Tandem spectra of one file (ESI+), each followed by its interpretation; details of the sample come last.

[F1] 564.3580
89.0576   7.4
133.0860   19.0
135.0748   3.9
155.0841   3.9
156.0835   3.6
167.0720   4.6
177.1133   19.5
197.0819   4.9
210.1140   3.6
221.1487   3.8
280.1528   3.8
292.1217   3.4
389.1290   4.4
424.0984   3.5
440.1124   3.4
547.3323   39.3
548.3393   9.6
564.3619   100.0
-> [M+NH4]+ of C24H50O13, probably dodecaethylene glycol, OCCOCCOCCOCCOCCOCCOCCOCCOCCOCCOCCOCCO. Confidence 0.83. Retention 2.7 min.
Fragment ions: 133.0860 = C6H13O3+ (*CCOCCOCCO) | 155.0841 = C12H11+ | 177.1133 = C8H17O4+ (*CCOCCOCCOCCO) | 197.0819 = C10H13O4+ | 280.1528 = C15H22NO4+ | 547.3323 = C24H51O13+ | 564.3619 = C24H54NO13+ precursor
Ranked candidates for C24H50O13 [M+NH4]+: dodecaethylene glycol, OCCOCCOCCOCCOCCOCCOCCOCCOCCOCCOCCOCCO 83% | none of these 17%

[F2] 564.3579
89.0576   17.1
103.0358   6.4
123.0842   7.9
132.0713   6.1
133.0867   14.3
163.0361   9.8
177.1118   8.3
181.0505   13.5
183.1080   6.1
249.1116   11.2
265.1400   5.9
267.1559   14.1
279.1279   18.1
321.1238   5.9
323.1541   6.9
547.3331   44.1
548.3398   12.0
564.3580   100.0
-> Composition C24H54NO13+; not identified further. A better scan would help confirm this. Retention 2.7 min.

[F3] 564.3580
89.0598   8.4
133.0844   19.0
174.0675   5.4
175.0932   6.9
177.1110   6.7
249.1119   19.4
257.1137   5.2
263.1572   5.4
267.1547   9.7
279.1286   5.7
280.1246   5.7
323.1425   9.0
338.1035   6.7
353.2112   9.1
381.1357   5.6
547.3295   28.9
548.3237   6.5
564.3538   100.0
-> Tentative composition C24H54NO13+. Retention 2.7 min.

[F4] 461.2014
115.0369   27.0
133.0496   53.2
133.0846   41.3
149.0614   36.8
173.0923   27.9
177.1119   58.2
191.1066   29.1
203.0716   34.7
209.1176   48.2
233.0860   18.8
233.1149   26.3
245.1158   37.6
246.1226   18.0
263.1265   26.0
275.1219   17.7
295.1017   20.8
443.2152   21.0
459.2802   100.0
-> Composition C21H33O11+; not identified further. A better scan would help confirm this. Retention 2.6 min.

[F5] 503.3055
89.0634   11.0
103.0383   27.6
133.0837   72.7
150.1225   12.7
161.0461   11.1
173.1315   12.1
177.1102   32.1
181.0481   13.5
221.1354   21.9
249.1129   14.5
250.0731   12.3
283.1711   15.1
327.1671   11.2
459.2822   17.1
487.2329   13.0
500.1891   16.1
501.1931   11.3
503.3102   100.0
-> Composition C22H47O12+; not identified further. Possibly formed in the source. Much of the strong signal is not assigned to this ion. Retention 2.7 min.

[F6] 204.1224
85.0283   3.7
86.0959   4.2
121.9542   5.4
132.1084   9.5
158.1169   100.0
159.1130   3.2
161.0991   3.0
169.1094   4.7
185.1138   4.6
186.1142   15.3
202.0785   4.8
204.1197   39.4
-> Composition C9H18NO4+; not identified further. Likely class: Carboxylic acids and derivatives. A better scan would help confirm this. Confidence 0.98. Retention 2.6 min.
Fragment ions: 86.0959 = C5H12N+ | 158.1169 = C8H16NO2+

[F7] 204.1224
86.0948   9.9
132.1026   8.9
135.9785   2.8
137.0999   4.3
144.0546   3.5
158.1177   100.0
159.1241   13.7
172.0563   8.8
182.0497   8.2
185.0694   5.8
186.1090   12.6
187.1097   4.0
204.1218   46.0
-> Composition C9H18NO4+; not identified further. Likely class: Carboxylic acids and derivatives. A better scan would help confirm this. Confidence 0.97. Retention 2.6 min.
Fragment ions: 132.1026 = C6H14NO2+ | 158.1177 = C8H16NO2+ | 204.1218 = C9H18NO4+ precursor

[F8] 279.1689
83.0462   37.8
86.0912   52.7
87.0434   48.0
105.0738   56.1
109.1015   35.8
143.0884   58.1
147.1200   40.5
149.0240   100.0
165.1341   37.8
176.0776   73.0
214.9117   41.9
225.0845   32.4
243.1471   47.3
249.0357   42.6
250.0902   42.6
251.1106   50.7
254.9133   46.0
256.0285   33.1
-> Composition C15H23N2O3+; not identified further. A better scan would help confirm this. Retention 2.7 min.

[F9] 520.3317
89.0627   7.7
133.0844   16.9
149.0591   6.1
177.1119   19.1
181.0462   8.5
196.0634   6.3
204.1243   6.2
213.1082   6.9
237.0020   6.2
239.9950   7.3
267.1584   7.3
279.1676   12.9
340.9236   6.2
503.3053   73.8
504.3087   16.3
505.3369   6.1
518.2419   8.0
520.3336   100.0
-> [M+NH4]+ of C22H46O12, probably undecaethylene glycol, OCCOCCOCCOCCOCCOCCOCCOCCOCCOCCOCCO. A better scan would help confirm this. Confidence 0.78. Retention 2.6 min.
Fragment ions: 133.0844 = C6H13O3+ (*CCOCCOCCO) | 149.0591 = C9H9O2+ | 177.1119 = C8H17O4+ (*CCOCCOCCOCCO) | 204.1243 = C9H18NO4+ | 267.1584 = C15H23O4+ | 503.3053 = C22H47O12+ | 520.3336 = C22H50NO12+ precursor
Ranked candidates for C22H46O12 [M+NH4]+: undecaethylene glycol, OCCOCCOCCOCCOCCOCCOCCOCCOCCOCCOCCO 78% | none of these 22%

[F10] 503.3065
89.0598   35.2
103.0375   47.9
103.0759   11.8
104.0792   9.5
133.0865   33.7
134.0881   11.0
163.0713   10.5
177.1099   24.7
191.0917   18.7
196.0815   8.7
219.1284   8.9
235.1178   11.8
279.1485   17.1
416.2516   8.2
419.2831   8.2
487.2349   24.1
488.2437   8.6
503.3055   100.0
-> Composition C22H47O12+; not identified further. A better scan would help confirm this. Retention 2.7 min.

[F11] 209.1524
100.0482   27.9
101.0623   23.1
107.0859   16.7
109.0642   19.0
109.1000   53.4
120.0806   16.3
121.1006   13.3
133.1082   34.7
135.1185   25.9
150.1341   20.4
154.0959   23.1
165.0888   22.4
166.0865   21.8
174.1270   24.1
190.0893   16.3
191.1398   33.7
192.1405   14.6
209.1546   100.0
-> Low-mass fragments fit 107.0859 C8H11+. Formula: undetermined. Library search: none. Retention 2.6 min.

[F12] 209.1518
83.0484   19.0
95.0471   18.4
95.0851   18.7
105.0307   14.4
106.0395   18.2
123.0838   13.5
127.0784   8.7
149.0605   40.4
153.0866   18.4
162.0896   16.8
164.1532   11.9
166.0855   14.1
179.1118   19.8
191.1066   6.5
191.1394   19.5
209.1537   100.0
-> Composition C13H21O2+; not identified further. A better scan would help confirm this. Retention 2.7 min.

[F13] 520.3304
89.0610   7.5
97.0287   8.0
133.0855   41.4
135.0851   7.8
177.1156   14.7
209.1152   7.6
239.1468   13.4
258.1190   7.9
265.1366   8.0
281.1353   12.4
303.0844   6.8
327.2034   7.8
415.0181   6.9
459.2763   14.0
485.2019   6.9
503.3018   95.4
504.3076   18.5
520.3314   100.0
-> Likely undecaethylene glycol, OCCOCCOCCOCCOCCOCCOCCOCCOCCOCCOCCO or a close isomer (C22H46O12, [M+NH4]+). Confidence 0.75. Retention 2.6 min.
Fragment ions: 97.0287 = C5H5O2+ | 133.0855 = C6H13O3+ | 209.1152 = C12H17O3+ | 239.1468 = C10H23O6+ | 258.1190 = C8H20NO8+ | 327.2034 = C14H31O8+ | 459.2763 = C20H43O11+ | 503.3018 = C22H47O12+ | 520.3314 = C22H50NO12+ precursor
Ranked candidates for C22H46O12 [M+NH4]+: undecaethylene glycol, OCCOCCOCCOCCOCCOCCOCCOCCOCCOCCOCCO 43% | none of these 57%

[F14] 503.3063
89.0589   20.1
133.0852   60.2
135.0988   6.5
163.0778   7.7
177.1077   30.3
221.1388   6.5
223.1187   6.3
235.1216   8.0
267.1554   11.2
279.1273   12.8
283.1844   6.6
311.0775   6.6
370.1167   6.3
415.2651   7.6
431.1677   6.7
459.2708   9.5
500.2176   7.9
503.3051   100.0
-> Composition C22H47O12+; not identified further. A better scan would help confirm this. Retention 2.7 min.

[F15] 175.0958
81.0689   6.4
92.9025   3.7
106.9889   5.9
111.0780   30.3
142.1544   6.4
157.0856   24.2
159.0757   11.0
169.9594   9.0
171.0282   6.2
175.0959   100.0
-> Composition C8H15O4+; not identified further. A better scan would help confirm this. Retention 2.7 min.

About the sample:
Organism: Homo sapiens
Acquired on: maXis
Preparation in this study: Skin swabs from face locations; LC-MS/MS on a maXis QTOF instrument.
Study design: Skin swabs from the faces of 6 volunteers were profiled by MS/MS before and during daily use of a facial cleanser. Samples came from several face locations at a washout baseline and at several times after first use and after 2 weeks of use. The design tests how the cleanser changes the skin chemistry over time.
Time: end of washout, week 4
Material: facial skin swab
Treatment: no cleanser (washout, water only)
Dataset: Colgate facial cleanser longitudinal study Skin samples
